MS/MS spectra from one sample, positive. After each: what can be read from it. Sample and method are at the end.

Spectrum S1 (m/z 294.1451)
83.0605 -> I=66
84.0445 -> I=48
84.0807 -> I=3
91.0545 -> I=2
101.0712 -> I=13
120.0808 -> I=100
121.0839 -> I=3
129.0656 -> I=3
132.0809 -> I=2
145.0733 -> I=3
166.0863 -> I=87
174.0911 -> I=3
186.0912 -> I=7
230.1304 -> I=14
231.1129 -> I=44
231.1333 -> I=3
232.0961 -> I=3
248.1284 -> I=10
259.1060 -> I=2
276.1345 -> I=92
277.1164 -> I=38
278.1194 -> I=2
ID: [M+H]+ of C14H19N3O4; a weak lead is Gln-Phe, NC(=O)CCC(N)C(=O)NC(Cc1ccccc1)C(=O)O or something close to it. Class: Carboxylic acids and derivatives. It comes off at 49 s.
Ranked candidates for C14H19N3O4 [M+H]+: Gln-Phe, NC(=O)CCC(N)C(=O)NC(Cc1ccccc1)C(=O)O, p=69%; not listed, p=31%
Assigned peaks: m/z 276.1345 C14H18N3O3+ (loss of H2O); m/z 231.1129 C13H15N2O2+ (loss of CH5NO2); m/z 186.0912 C12H12NO+; m/z 166.0863 C9H12NO2+; m/z 120.0808 C8H10N+; m/z 101.0712 C4H9N2O+; m/z 84.0445 C4H6NO+; m/z 83.0605 C4H7N2+

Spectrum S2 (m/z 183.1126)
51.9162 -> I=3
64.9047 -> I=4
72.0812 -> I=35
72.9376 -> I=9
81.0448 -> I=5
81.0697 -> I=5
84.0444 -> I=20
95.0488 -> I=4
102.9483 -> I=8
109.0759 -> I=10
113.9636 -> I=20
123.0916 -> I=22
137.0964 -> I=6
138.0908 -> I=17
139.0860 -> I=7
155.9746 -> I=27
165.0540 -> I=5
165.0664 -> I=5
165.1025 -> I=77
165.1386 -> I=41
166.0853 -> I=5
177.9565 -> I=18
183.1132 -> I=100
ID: Likely formula C9H14N2O2 ([M+H]+, ion C9H15N2O2+). It comes off at 50 s.
Assigned peaks: m/z 183.1132 C9H15N2O2+ precursor; m/z 165.1025 C9H13N2O+ (loss of H2O); m/z 139.0860 C7H11N2O+ (loss of C2H4O); m/z 138.0908 C8H12NO+ (loss of CH3NO); m/z 123.0916 C7H11N2+ (loss of C2H4O2); m/z 109.0759 C6H9N2+ (loss of C3H6O2); m/z 95.0488 C6H7O+ (loss of C3H8N2O); m/z 84.0444 C4H6NO+ (loss of C5H9NO); m/z 81.0697 C6H9+; m/z 81.0448 C4H5N2+; m/z 72.0812 C4H10N+

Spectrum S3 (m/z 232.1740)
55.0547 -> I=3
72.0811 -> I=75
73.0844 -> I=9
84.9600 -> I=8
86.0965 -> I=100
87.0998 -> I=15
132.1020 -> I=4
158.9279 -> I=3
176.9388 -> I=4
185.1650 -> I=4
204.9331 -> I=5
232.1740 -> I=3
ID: Likely formula C11H22N2O3 ([M+H]+, ion C11H23N2O3+). Class: Carboxylic acids and derivatives. What was isolated is the M+1 isotope of that ion. It comes off at 50 s.

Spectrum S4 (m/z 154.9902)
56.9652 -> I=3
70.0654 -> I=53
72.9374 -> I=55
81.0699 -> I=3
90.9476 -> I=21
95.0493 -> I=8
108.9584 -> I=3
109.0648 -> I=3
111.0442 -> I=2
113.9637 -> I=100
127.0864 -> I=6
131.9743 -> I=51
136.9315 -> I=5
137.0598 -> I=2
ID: Reads as iron adduct ion (FeC4H7N2O+). It comes off at 51 s.

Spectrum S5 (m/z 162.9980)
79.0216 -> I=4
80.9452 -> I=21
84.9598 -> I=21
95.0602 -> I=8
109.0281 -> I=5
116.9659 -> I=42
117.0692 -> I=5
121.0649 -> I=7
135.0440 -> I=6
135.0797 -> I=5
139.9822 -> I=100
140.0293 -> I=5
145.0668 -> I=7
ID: Reads as inorganic or metal-containing ion. It comes off at 52 s.

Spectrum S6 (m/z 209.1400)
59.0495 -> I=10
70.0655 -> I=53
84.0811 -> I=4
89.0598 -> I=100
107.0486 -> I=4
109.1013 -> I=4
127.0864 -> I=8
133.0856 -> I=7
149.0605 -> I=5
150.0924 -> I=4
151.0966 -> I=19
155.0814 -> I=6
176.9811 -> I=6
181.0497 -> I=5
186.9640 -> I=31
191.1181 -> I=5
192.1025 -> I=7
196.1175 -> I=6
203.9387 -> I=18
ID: Fragments with one fitting formula: 89.0598 C4H9O2+, 70.0655 C4H8N+, 59.0495 C3H7O+. Formula: undetermined. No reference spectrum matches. It comes off at 52 s.

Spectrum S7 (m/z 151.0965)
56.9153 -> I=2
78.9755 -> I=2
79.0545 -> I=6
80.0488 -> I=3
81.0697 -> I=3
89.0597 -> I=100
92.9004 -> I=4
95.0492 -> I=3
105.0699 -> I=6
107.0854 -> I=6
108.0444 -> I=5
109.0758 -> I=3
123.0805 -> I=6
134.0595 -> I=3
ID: [M+H]+ of C6H14O4; a weak lead is Triethylene glycol, OCCOCCOCCO or something close to it. Class: Organooxygen compounds. It comes off at 52 s.
Ranked candidates for C6H14O4 [M+H]+: Triethylene glycol, OCCOCCOCCO, p=46%; not listed, p=54%
Assigned peaks: m/z 89.0597 C4H9O2+ (loss of C2H6O2); m/z 79.0545 C6H7+ (loss of H8O4)

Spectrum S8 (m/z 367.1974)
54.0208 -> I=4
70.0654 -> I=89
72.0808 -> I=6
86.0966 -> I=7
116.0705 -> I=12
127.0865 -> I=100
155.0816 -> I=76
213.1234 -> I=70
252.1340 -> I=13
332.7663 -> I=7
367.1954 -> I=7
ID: [M+H]+ of C17H26N4O5; a weak lead is NCC(=O)N1CCCC1C(=O)N1CCCC1C(=O)N1CCCC1C(=O)O or something close to it. Class: Polypeptides. It comes off at 53 s.
Ranked candidates for C17H26N4O5 [M+H]+: NCC(=O)N1CCCC1C(=O)N1CCCC1C(=O)N1CCCC1C(=O)O, p=65%; not listed, p=35%
Assigned peaks: m/z 367.1954 C17H27N4O5+ precursor; m/z 252.1340 C12H18N3O3+; m/z 213.1234 C10H17N2O3+; m/z 155.0816 C7H11N2O2+; m/z 127.0865 C6H11N2O+; m/z 116.0705 C5H10NO2+; m/z 86.0966 C5H12N+; m/z 72.0808 C4H10N+; m/z 70.0654 C4H8N+

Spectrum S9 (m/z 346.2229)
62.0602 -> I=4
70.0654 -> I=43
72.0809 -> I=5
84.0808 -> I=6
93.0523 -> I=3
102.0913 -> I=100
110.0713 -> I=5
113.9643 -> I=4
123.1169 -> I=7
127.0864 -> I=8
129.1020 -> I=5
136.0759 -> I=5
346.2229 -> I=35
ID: Ion formula probably C17H32NO6+. This scan alone may not settle the call. It comes off at 56 s.
Assigned peaks: m/z 346.2229 C17H32NO6+ precursor; m/z 136.0759 C8H10NO+; m/z 123.1169 C9H15+; m/z 102.0913 C5H12NO+; m/z 84.0808 C5H10N+; m/z 72.0809 C4H10N+; m/z 70.0654 C4H8N+; m/z 62.0602 C2H8NO+

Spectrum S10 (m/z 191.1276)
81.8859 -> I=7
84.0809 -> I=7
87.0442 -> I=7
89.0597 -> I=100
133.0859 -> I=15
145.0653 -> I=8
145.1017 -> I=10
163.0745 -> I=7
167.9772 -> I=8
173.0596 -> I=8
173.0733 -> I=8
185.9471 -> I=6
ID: Likely formula C9H18O4 ([M+H]+, ion C9H19O4+). This scan alone may not settle the call. It comes off at 56 s.
Assigned peaks: m/z 133.0859 C6H13O3+ (loss of C3H6O); m/z 89.0597 C4H9O2+; m/z 87.0442 C4H7O2+

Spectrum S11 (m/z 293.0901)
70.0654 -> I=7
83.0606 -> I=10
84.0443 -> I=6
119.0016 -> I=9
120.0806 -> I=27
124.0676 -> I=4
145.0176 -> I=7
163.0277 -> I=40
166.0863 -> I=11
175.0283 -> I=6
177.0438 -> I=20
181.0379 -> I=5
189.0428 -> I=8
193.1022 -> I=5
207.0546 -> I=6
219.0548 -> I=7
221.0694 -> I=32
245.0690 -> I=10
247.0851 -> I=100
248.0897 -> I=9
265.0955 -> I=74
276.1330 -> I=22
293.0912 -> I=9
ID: Precursor loses CO to 265.0955, CH2O2 to 247.0851. Fragments with one fitting formula: 120.0806 C8H10N+, 84.0443 C4H6NO+, 83.0606 C4H7N2+, 70.0654 C4H8N+. Formula: undetermined. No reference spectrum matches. It comes off at 57 s.

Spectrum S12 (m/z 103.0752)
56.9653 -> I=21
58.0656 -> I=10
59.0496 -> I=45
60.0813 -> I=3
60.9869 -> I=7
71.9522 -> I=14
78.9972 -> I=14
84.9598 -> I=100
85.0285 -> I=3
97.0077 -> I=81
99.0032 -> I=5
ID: Composition C5H11O2+; not identified further. Much of the strong signal is not assigned to this ion. It comes off at 58 s.

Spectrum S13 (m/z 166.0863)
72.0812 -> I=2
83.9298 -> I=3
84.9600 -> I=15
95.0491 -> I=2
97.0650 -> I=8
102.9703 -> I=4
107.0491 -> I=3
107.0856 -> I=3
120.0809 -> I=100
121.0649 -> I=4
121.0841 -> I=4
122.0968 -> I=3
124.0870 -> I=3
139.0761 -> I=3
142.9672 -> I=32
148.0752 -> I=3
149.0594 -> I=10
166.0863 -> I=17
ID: [M+H]+ of C9H11NO2, probably Phenylalanine, NC(Cc1ccccc1)C(=O)O. Class: Carboxylic acids and derivatives. It comes off at 58 s.
Ranked candidates for C9H11NO2 [M+H]+: Phenylalanine, NC(Cc1ccccc1)C(=O)O, p=85%; not listed, p=15%
Assigned peaks: m/z 166.0863 C9H12NO2+ precursor; m/z 149.0594 C9H9O2+ (loss of NH3); m/z 120.0809 C8H10N+ phenylalanine immonium; m/z 97.0650 C6H9O+ (loss of C3H3NO)

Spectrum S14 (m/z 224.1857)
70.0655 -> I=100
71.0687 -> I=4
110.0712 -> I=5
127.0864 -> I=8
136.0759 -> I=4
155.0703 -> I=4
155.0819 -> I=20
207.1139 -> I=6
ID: Ion formula probably C10H26NO4+. This scan alone may not settle the call. It comes off at 59 s.
Ranked candidates for C10H22O4 [M+NH4]+: Triethylene glycol monobutyl ether, CCCCOCCOCCOCCO, p=10%; not listed, p=90%
Assigned peaks: m/z 70.0655 C4H8N+

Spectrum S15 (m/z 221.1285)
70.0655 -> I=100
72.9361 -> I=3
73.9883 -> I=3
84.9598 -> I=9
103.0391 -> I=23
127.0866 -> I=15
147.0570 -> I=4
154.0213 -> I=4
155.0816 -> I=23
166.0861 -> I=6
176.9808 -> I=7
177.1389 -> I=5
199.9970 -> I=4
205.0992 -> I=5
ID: Likely formula C12H16N2O2 ([M+H]+, ion C12H17N2O2+). It comes off at 59 s.
Ranked candidates for C12H16N2O2 [M+H]+: N-(4-methoxyphenyl)pyrrolidine-2-carboxamide, COc1ccc(NC(=O)C2CCCN2)cc1, p=11%; not listed, p=89%
Assigned peaks: m/z 177.1389 C11H17N2+ (loss of CO2); m/z 166.0861 C9H12NO2+ (loss of C3H5N); m/z 155.0816 C7H11N2O2+ (loss of C5H6); m/z 127.0866 C6H11N2O+ (loss of C6H6O); m/z 70.0655 C4H8N+

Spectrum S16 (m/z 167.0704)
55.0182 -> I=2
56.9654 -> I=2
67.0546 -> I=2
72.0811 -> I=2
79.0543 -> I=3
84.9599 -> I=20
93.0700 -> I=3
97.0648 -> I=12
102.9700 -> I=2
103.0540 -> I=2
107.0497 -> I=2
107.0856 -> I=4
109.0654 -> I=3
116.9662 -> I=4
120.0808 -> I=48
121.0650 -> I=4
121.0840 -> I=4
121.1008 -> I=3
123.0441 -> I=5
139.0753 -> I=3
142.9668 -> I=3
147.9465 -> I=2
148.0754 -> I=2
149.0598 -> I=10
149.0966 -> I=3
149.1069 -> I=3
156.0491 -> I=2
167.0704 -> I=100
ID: Precursor loses H2O to 149.0598. Fragments with one fitting formula: 123.0441 C7H7O2+, 121.0650 C8H9O+, 109.0654 C7H9O+, 107.0856 C8H11+, 97.0648 C6H9O+, 93.0700 C7H9+, 79.0543 C6H7+, 67.0546 C5H7+. Formula: undetermined. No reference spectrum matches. It comes off at 59 s.

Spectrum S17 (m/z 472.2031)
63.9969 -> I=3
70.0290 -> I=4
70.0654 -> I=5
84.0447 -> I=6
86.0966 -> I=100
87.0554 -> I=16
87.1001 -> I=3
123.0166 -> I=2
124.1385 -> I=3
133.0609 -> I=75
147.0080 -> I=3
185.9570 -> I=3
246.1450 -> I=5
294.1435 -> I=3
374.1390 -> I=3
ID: Ion formula probably C19H30N5O9+. It comes off at 60 s.
Ranked candidates for C19H29N5O9 [M+H]+: CC(C)CC(NC(=O)C(CC(=O)O)NC(=O)C1CCC(=O)N1)C(=O)NC(CC(N)=O)C(=O)O (in silico), p=15%; not listed, p=85%
Assigned peaks: m/z 246.1450 C10H20N3O4+; m/z 133.0609 C4H9N2O3+; m/z 87.0554 C3H7N2O+; m/z 86.0966 C5H12N+; m/z 84.0447 C4H6NO+; m/z 70.0654 C4H8N+

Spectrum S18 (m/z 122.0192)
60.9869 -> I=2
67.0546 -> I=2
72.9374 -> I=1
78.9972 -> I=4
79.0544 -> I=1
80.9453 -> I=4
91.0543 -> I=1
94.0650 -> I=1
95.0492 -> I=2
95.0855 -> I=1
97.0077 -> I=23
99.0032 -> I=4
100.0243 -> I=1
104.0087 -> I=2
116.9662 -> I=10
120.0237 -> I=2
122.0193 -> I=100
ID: Precursor loses H2O to 104.0087. Formula: undetermined. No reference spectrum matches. It comes off at 64 s.

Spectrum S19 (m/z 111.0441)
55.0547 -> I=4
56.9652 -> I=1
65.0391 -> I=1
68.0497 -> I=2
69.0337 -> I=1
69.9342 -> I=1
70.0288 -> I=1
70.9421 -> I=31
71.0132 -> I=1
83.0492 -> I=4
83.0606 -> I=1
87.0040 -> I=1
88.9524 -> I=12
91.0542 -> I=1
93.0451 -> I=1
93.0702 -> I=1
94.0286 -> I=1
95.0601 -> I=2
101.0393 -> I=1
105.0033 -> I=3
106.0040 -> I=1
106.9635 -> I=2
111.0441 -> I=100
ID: Likely formula C6H6O2 ([M+H]+, ion C6H7O2+). It comes off at 64 s.

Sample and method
Species: Homo sapiens
Acquired on: Q Exactive
Preparation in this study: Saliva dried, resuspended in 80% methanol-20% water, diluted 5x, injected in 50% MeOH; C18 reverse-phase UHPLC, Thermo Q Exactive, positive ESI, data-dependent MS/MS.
Extract: 80% methanol
Material: saliva
Time: 19:00 h
Data set: SEED - Saliva Dataset
